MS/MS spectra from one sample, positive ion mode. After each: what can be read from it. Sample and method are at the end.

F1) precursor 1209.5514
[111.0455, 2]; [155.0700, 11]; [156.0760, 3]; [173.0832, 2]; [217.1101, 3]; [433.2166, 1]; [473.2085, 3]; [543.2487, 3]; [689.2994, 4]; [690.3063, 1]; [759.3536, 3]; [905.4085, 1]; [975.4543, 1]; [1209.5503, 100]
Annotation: Ion C54H90NaO28+, likely [M+Na]+ of C54H90O28; structure open. Another ion of the same compound would help confirm this. Estimated probability 0.71. Retention time: 312 s.
Peaks: 1209.5503 C54H90NaO28+ precursor; 111.0455 C6H7O2+

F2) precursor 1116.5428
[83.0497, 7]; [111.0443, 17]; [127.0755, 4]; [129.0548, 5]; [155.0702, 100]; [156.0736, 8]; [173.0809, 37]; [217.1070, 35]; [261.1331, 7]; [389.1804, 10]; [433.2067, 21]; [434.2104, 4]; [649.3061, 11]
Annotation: Best ion formula, uncertain: C50H86NO26+. Estimated probability 0.67. Retention time: 313 s.
Peaks: 649.3061 C30H49O15+; 433.2067 C20H33O10+; 389.1804 C18H29O9+; 261.1331 C12H21O6+; 217.1070 C10H17O5+; 129.0548 C6H9O3+; 127.0755 C7H11O2+; 111.0443 C6H7O2+; 83.0497 C5H7O+

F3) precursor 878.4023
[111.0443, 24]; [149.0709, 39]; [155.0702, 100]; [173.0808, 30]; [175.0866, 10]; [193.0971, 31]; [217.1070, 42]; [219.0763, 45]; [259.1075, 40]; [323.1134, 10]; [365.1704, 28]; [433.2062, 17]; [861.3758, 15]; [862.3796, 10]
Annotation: Best ion formula, uncertain: C41H60N5O16+. Estimated probability 0.58. Retention time: 313 s.
Peaks: 862.3796 C40H56N5O16+; 861.3758 C41H57N4O16+; 259.1075 C14H15N2O3+; 219.0763 C11H11N2O3+; 193.0971 C10H13N2O2+; 149.0709 C8H9N2O+; 111.0443 C6H7O2+

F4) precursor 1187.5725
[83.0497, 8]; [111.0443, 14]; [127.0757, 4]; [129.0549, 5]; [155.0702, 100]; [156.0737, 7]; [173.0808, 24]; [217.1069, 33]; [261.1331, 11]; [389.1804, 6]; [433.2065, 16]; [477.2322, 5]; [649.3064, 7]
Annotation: Best ion formula, uncertain: C54H91O28+. Estimated probability 0.59. Retention time: 314 s.
Peaks: 389.1804 C18H29O9+; 261.1331 C12H21O6+; 217.1069 C10H17O5+; 129.0549 C6H9O3+; 127.0757 C7H11O2+; 111.0443 C6H7O2+; 83.0497 C5H7O+

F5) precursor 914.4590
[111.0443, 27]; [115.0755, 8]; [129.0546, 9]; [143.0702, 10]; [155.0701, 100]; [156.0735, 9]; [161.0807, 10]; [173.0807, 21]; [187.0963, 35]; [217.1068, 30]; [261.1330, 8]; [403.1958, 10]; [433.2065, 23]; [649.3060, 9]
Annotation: Ion C41H72NO21+, likely [M+NH4]+ of C41H68O21; structure open. Estimated probability 0.90. Retention time: 315 s.
Peaks: 649.3060 C30H49O15+; 403.1958 C19H31O9+; 261.1330 C12H21O6+; 217.1068 C10H17O5+; 187.0963 C9H15O4+; 161.0807 C7H13O4+; 143.0702 C7H11O3+; 129.0546 C6H9O3+; 115.0755 C6H11O2+; 111.0443 C6H7O2+

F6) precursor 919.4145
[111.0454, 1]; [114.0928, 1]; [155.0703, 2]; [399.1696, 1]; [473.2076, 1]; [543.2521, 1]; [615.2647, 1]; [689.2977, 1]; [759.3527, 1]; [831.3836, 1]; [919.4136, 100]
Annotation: Ion C41H68NaO21+, likely [M+Na]+ of C41H68O21; structure open. Another ion of the same compound would help confirm this. Estimated probability 0.84. Retention time: 315 s.
Peaks: 919.4136 C41H68NaO21+ precursor; 111.0454 C6H7O2+

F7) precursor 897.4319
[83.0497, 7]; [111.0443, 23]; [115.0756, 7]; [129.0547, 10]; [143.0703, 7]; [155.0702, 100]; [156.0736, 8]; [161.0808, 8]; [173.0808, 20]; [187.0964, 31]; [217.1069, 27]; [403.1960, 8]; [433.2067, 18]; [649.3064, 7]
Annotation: Best ion formula, uncertain: C41H69O21+. Another ion of the same compound would help confirm this. Estimated probability 0.84. Retention time: 316 s.
Peaks: 649.3064 C30H49O15+; 403.1960 C19H31O9+; 217.1069 C10H17O5+; 187.0964 C9H15O4+; 161.0808 C7H13O4+; 143.0703 C7H11O3+; 129.0547 C6H9O3+; 115.0756 C6H11O2+; 111.0443 C6H7O2+; 83.0497 C5H7O+

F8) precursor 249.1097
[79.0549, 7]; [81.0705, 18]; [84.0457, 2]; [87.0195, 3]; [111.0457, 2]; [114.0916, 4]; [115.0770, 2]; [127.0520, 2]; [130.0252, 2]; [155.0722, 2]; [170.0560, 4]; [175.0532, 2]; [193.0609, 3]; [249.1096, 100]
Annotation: Best ion formula, uncertain: C12H18NaO4+. Estimated probability 0.69. Retention time: 317 s.
Peaks: 249.1096 C12H18NaO4+ precursor; 115.0770 C6H11O2+; 111.0457 C6H7O2+; 81.0705 C6H9+; 79.0549 C6H7+
Possible structures for C12H18O4 [M+Na]+ (probability): 2,9-dioxabicyclo[8.2.2]tetradecane-3,8-dione, O=C1CCCCC(=O)OC2CCC(CC2)O1: 5%; 6-hex-5-ynoxy-6-oxohexanoic acid, C#CCCCCOC(=O)CCCCC(=O)O: 5%; not listed: 90%

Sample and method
Source: Homo sapiens
Acquired on: Q Exactive
Study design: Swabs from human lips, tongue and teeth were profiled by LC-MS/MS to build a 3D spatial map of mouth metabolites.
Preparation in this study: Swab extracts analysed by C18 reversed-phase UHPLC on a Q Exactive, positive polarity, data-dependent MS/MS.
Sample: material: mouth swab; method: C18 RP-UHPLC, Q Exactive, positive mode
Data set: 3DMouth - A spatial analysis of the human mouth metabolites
Tags: Human, Swab, Mouth, Teeth
MassIVE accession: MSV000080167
